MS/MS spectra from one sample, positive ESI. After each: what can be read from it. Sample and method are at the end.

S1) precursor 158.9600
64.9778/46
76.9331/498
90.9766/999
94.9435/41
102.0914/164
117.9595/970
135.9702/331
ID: Reads as inorganic or metal-containing ion. Confidence 0.80. It comes off at 7.8 min.

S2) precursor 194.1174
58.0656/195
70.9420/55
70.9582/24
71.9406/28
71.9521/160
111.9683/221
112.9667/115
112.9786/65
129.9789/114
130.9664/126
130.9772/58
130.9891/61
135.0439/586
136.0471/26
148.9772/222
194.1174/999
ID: C11H16NO2+; most likely C11H16NO2 as [M]+. No structure assigned. It comes off at 7.4 min.

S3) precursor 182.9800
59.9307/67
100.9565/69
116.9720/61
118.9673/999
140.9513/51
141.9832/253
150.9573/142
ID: Reads as inorganic or metal-containing ion. Confidence 0.80. It comes off at 7.9 min.

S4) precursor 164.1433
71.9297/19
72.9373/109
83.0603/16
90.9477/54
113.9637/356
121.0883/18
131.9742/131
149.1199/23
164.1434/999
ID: Reads as inorganic or metal-containing ion. Confidence 0.80. It comes off at 7.6 min.

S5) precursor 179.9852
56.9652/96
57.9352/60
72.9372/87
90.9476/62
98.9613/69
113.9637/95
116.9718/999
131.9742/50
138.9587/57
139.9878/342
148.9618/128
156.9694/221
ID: Probably not a sample metabolite as such: iron adduct ion, FeC5H6N3O+. Confidence 0.97. It comes off at 7.7 min.

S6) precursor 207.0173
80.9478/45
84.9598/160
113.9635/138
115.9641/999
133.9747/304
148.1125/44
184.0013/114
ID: Reads as inorganic or metal-containing ion. Confidence 0.80. It comes off at 7.7 min.

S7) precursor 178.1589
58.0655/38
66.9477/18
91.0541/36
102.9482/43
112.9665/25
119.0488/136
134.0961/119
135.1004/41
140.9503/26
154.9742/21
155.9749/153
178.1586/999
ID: Ion formula probably C12H20N+. It comes off at 7.7 min.

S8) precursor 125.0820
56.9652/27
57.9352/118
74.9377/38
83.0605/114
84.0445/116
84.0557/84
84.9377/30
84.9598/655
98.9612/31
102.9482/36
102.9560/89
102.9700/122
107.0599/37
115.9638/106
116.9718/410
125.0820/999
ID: Small ions: 84.0557 C3H6N3+, 84.0445 C4H6NO+, 83.0605 C4H7N2+. Formula: undetermined. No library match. It comes off at 7.8 min.

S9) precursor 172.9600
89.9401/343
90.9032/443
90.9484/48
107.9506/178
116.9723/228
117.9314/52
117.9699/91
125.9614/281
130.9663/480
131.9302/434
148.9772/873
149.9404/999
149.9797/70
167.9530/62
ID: Reads as inorganic or metal-containing ion. Confidence 0.80. It comes off at 7.6 min.

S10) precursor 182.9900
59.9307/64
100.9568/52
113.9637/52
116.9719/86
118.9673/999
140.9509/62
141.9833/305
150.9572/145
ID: Reads as inorganic or metal-containing ion. Confidence 0.80. It comes off at 7.5 min.

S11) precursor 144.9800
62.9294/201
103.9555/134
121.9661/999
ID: Reads as inorganic or metal-containing ion. A better scan would help confirm this. Confidence 0.78. It comes off at 7.6 min.

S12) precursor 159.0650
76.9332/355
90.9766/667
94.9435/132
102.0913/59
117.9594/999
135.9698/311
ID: Reads as inorganic or metal-containing ion. Confidence 0.80. It comes off at 7.6 min.

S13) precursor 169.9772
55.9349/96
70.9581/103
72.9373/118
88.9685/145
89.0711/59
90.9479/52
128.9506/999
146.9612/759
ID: Reads as inorganic or metal-containing ion. Confidence 0.80. It comes off at 7.7 min.

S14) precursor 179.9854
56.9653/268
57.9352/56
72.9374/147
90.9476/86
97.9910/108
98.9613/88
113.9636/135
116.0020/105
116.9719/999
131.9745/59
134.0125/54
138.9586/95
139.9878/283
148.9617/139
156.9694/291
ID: Probably not a sample metabolite as such: iron adduct ion, FeC5H6N3O+. Confidence 0.97. It comes off at 7.4 min.

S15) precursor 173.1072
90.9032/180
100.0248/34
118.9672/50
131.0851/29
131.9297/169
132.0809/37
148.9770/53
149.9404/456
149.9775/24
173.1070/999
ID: Reads as inorganic or metal-containing ion. Confidence 0.80. It comes off at 7.7 min.

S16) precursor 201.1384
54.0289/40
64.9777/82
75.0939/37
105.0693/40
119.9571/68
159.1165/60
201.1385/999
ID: Ion formula probably C13H17N2+. A better scan would help confirm this. It comes off at 7.5 min.

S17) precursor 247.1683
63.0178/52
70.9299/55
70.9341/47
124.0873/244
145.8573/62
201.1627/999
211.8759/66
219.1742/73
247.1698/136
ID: Ion formula probably C16H23O2+. Confidence 0.50. It comes off at 7.6 min.
Fragment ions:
  201.1627 C15H21+
  219.1742 C15H23O+
  247.1698 precursor

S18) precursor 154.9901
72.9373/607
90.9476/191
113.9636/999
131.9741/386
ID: Reads as inorganic or metal-containing ion. Confidence 0.80. It comes off at 7.7 min.

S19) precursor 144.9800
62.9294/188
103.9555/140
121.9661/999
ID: Reads as inorganic or metal-containing ion. A better scan would help confirm this. Confidence 0.78. It comes off at 7.9 min.

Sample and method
Species: Rattus
Acquired on: Q Exactive
Preparation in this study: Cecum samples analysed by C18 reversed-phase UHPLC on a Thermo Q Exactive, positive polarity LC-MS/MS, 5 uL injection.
Material: cecum
Method: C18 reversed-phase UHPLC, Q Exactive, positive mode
Data set: SEED - Rat Cecum
Keywords: SEED, CMI, rat, cecum
MassIVE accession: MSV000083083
